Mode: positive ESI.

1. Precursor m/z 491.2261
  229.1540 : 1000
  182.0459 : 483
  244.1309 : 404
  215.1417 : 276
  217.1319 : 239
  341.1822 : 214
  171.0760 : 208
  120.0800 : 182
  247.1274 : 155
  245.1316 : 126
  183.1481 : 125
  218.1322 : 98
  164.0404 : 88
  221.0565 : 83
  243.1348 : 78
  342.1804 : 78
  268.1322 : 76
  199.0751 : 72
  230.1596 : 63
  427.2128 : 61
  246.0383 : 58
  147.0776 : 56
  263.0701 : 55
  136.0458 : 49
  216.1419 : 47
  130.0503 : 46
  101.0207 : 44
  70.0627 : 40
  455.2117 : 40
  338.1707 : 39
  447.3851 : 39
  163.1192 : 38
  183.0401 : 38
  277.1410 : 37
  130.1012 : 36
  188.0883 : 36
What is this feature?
Tentative composition C22H31N6O7+. This ion alone may not settle the call. (p = 0.54). RT = 118 s.
Peak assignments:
- 427.2128 C21H27N6O4+ (loss of CH2O2 + H2O)
- 229.1540 C11H21N2O3+
- 215.1417 C15H19O+
- 199.0751 C13H11O2+
- 183.1481 C10H19N2O+
- 171.0760 C7H11N2O3+
- 147.0776 C5H11N2O3+
- 130.0503 C5H8NO3+
- 120.0800 C8H10N+

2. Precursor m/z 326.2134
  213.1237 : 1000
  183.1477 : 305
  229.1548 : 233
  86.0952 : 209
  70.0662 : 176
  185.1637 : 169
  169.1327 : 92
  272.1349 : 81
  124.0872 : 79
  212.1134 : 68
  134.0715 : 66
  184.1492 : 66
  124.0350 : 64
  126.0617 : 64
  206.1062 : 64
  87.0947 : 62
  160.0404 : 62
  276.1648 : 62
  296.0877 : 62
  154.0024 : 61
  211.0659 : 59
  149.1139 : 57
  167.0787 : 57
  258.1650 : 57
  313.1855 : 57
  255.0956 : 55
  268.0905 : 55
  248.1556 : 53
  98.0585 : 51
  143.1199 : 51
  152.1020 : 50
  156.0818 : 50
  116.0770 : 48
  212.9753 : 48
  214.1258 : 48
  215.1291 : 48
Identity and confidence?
Tentative composition C21H28NO2+. This scan alone may not settle the call. Some main peaks are unassigned, so the spectrum may be mixed. RT = 121 s

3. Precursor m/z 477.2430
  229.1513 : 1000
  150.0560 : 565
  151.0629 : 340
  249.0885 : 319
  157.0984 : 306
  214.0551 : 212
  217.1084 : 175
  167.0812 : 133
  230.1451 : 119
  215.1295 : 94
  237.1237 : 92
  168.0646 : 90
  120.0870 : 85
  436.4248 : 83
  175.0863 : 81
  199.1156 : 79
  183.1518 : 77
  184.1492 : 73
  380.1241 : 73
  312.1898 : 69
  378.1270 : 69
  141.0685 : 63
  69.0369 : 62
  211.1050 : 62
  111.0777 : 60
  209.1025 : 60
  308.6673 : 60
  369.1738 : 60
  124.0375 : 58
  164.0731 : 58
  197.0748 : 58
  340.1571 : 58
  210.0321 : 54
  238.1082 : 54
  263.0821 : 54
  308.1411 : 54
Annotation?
Ion C20H37N4O7S+, likely [M+H]+ of C20H36N4O7S; structure open. This scan alone may not settle the call. (p = 0.76). RT = 121 s.
Peak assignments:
- 312.1898 C15H26N3O4+
- 263.0821 C8H15N4O4S+
- 237.1237 C12H17N2O3+
- 214.0551 C9H12NO3S+
- 199.1156 C11H19OS+
- 175.0863 C10H11N2O+
- 168.0646 C8H10NO3+
- 167.0812 C8H11N2O2+
- 164.0731 C6H14NO2S+
- 157.0984 C7H13N2O2+
- 150.0560 C8H8NO2+
- 141.0685 C11H9+

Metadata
Sample origin: Pseudomonas aeruginosa
MS platform: microTOF LC
Extract: ethyl acetate/methanol
Strain: PA14
Genotype: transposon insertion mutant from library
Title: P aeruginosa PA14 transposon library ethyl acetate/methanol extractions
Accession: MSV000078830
